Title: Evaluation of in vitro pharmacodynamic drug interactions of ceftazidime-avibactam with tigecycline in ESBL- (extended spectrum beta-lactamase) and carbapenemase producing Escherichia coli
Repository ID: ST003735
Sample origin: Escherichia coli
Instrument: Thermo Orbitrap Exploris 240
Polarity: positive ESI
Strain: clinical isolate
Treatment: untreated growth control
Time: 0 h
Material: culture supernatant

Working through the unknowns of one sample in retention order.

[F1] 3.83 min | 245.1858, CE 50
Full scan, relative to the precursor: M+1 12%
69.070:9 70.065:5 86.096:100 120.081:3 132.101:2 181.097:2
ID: Tentatively H-Leu-Ile-OH, CCC(C)C(NC(=O)C(N)CC(C)C)C(=O)O or a related isomer (C12H24N2O3, [M+H]+). Estimated probability 0.57.
Annotated peaks: 69.070 C5H9+; 70.065 C4H8N+; 86.096 C5H12N+

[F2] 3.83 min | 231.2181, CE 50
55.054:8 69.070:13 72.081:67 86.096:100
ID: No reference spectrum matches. Tentative formulas, best first: C11H27N4O+, score 0.26. Small ions: 86.096 C5H12N+, 72.081 C4H10N+. The spectrum may be mixed.

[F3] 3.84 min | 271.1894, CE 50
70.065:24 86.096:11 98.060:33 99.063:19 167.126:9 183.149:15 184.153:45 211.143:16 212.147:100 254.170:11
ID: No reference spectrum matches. No confident formula. Small ions: 86.096 C5H12N+, 70.065 C4H8N+. The spectrum may be mixed.

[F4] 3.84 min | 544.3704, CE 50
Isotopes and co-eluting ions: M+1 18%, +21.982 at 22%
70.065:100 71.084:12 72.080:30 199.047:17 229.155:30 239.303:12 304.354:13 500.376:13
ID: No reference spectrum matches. No confident formula. Small ions: 72.080 C4H10N+, 70.065 C4H8N+.

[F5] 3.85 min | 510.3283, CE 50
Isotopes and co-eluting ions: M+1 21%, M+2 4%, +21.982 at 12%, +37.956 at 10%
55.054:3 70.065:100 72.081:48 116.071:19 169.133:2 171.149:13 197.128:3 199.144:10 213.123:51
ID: Tentatively CC(C)C(N)C(=O)NC(C(=O)NC(C(=O)N1CCCC1C(=O)N1CCCC1C(=O)O)C(C)C)C(C)C or a related isomer (C25H43N5O6, [M+H]+). Estimated probability 0.53.
Annotated peaks: 70.065 C4H8N+; 72.081 C4H10N+; 116.071 C5H10NO2+; 171.149 C9H19N2O+; 199.144 C10H19N2O2+; 213.123 C10H17N2O3+
Structure candidates for C25H43N5O6 [M+H]+, most likely first: CC(C)C(N)C(=O)NC(C(=O)NC(C(=O)N1CCCC1C(=O)N1CCCC1C(=O)O)C(C)C)C(C)C (0.47); something else (0.53)

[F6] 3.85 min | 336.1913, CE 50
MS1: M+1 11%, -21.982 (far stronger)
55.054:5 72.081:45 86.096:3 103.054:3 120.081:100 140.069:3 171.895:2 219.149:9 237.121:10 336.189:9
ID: C17H26N3O4+; most likely C17H25N3O4 as [M+H]+. No structure assigned. Estimated probability 1.00.
Annotated peaks: 55.054 C4H7+; 72.081 C4H10N+; 120.081 C8H10N+; 219.149 C13H19N2O+; 336.189 precursor
Structure candidates for C17H25N3O4 [M+H]+, most likely first: Phe-Val-Ala, CC(NC(=O)C(NC(=O)C(N)Cc1ccccc1)C(C)C)C(=O)O (0.30); Val-Phe-Ala, CC(NC(=O)C(Cc1ccccc1)NC(=O)C(N)C(C)C)C(=O)O (0.09); Val-Ala-Phe, CC(NC(=O)C(N)C(C)C)C(=O)NC(Cc1ccccc1)C(=O)O (0.04); something else (0.57)

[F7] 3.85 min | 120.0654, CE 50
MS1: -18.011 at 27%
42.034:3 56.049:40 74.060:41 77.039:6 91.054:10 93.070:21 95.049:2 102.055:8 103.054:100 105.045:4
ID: The ion is C4H10NO3+.

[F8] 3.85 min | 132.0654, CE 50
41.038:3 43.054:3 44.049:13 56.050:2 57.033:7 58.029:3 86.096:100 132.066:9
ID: The ion is C5H10NO3+. Some main peaks are unassigned, so the spectrum may be mixed. The spectrum may be mixed.
